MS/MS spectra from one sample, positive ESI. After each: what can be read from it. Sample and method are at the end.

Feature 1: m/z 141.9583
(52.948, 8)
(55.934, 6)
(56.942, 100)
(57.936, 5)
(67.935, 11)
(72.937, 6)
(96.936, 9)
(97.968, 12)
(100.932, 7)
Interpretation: Likely inorganic or metal-containing ion. Confidence 0.80.

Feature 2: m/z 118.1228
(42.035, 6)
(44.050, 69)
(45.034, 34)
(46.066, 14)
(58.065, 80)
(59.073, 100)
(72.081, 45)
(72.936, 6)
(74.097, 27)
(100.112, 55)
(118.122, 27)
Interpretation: Likely N,N-Diethylethanolamine, CCN(CC)CCO (C6H15NO, [M+H]+). Confidence 0.80.
Candidates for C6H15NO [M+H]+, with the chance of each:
- N,N-Diethylethanolamine, CCN(CC)CCO: 80%
- something else: 20%
Peaks:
- 44.050 C2H6N+ (loss of C4H10O)
- 45.034 C2H5O+ (loss of C4H11N)
- 46.066 C2H8N+ (loss of C4H8O)
- 58.065 C3H8N+ (loss of C3H8O)
- 72.081 C4H10N+ (loss of C2H6O)
- 74.097 C4H12N+ (loss of C2H4O)
- 100.112 C6H14N+ (loss of H2O)
- 118.122 precursor

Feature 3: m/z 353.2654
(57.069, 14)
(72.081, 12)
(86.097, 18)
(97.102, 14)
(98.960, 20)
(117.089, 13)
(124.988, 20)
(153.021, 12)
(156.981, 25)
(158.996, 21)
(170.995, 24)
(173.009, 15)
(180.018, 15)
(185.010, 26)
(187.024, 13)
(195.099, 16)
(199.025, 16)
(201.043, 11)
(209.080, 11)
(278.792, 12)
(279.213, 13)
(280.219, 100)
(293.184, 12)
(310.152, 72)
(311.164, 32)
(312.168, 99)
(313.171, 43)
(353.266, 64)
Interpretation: Small ions: 97.102 C7H13+, 86.097 C5H12N+, 72.081 C4H10N+, 57.069 C4H9+. No formula scored well. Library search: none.

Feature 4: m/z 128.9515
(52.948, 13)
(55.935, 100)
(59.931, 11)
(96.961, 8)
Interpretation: Likely inorganic or metal-containing ion. Confidence 0.80.

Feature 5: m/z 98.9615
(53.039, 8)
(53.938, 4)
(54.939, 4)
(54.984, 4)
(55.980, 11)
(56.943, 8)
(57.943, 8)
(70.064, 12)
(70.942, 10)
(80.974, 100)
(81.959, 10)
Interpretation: Likely inorganic or metal-containing ion. Confidence 0.80.

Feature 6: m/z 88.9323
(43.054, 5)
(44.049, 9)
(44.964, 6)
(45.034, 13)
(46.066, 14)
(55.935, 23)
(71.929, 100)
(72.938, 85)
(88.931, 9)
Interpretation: Likely inorganic or metal-containing ion. Confidence 0.80.

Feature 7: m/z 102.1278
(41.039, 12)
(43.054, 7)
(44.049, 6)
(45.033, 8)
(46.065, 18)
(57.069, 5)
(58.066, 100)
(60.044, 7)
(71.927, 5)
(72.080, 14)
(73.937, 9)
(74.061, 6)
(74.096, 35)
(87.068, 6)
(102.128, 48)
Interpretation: Likely Triethylamine, CCN(CC)CC (C6H15N, [M+H]+). Confidence 0.79.
Candidates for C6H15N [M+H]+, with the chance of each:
- Triethylamine, CCN(CC)CC: 79%
- something else: 21%
Peaks:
- 41.039 C3H5+ (loss of C3H11N)
- 43.054 C3H7+ (loss of C3H9N)
- 44.049 C2H6N+ (loss of C4H10)
- 46.065 C2H8N+ (loss of C4H8)
- 58.066 C3H8N+ (loss of C3H8)
- 72.080 C4H10N+ (loss of C2H6)
- 74.096 C4H12N+ (loss of C2H4)
- 102.128 precursor

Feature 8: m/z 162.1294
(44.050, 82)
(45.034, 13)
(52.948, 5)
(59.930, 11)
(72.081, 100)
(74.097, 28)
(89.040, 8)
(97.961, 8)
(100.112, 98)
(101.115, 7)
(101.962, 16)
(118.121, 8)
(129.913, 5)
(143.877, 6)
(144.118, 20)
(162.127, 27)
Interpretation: Neutral losses: H2O to 144.118. Small ions: 100.112 C6H14N+, 44.050 C2H6N+. No formula scored well. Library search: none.

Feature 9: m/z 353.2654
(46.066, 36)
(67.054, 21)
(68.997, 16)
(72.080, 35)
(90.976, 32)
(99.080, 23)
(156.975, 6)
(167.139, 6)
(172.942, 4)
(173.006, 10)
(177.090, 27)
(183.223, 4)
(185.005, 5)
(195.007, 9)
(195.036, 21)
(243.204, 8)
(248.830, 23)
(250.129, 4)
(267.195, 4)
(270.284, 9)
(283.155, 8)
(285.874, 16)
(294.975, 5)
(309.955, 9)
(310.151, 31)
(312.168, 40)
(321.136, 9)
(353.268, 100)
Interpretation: Small ions: 72.080 C4H10N+, 67.054 C5H7+. No formula scored well. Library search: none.

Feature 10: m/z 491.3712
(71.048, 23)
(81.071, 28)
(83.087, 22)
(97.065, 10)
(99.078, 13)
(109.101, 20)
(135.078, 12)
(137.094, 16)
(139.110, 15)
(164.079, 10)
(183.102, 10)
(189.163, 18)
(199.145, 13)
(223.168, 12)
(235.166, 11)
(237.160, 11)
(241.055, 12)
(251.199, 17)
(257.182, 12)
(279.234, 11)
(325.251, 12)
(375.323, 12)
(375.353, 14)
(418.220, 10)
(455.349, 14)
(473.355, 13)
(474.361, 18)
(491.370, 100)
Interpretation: Ion formula probably C30H51O5+.

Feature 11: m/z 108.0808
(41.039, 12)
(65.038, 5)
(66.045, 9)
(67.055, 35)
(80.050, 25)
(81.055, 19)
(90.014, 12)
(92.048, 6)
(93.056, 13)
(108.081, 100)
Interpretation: Ion formula probably C7H10N+. The call may need more than this one scan.

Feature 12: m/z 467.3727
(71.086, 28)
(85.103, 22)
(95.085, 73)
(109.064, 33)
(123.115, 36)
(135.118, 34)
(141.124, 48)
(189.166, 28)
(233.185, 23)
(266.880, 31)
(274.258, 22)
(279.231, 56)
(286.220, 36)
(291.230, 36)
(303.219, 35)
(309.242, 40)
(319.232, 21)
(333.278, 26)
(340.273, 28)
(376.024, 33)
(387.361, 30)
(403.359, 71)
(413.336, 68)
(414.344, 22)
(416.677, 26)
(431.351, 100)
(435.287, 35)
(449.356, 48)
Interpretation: Neutral losses: 2 H2O to 431.351. Small ions: 95.085 C7H11+, 71.086 C5H11+. No formula scored well. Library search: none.

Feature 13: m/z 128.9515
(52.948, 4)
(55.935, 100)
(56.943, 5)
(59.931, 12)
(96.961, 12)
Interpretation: Likely inorganic or metal-containing ion. Confidence 0.80.

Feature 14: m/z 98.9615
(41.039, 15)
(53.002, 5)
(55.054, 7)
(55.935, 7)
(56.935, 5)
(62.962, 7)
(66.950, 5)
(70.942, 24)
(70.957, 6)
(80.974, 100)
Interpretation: Likely inorganic or metal-containing ion. Confidence 0.80.

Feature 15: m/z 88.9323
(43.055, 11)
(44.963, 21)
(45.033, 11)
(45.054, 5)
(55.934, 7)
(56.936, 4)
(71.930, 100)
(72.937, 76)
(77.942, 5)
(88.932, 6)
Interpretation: Likely inorganic or metal-containing ion. Confidence 0.80.

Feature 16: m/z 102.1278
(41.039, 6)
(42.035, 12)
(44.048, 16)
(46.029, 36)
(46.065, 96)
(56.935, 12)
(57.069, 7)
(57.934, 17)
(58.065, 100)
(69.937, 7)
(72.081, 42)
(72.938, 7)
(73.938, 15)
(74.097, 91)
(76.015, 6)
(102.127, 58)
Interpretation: Likely Triethylamine, CCN(CC)CC (C6H15N, [M+H]+). Class: Organonitrogen compounds. Confidence 0.79.
Candidates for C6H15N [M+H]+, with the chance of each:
- Triethylamine, CCN(CC)CC: 79%
- something else: 21%
Peaks:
- 41.039 C3H5+ (loss of C3H11N)
- 46.065 C2H8N+ (loss of C4H8)
- 57.069 C4H9+ (loss of C2H7N)
- 58.065 C3H8N+ (loss of C3H8)
- 72.081 C4H10N+ (loss of C2H6)
- 74.097 C4H12N+ (loss of C2H4)
- 102.127 precursor

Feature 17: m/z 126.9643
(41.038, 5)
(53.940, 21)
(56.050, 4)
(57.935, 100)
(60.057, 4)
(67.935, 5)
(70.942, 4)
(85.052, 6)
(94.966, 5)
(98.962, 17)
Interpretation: Likely inorganic or metal-containing ion. Confidence 0.80.

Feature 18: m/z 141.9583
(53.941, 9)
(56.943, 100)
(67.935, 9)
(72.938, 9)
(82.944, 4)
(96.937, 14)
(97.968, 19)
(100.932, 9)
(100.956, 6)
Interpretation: Likely inorganic or metal-containing ion. Confidence 0.80.

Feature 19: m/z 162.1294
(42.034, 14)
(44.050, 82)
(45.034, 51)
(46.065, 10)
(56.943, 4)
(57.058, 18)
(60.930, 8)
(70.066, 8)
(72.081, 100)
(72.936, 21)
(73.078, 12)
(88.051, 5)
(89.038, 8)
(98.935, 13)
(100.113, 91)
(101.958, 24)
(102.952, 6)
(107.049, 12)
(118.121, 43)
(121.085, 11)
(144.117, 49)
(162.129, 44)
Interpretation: Small ions: 72.081 C4H10N+, 70.066 C4H8N+, 46.065 C2H8N+, 44.050 C2H6N+, 42.034 C2H4N+. No formula scored well. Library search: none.

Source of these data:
Source: Homo sapiens
Mass spectrometer: 6545 Q-TOF LC/MS
Title: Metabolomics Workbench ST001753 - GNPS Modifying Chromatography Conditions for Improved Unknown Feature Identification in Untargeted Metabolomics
Tags: GNPS
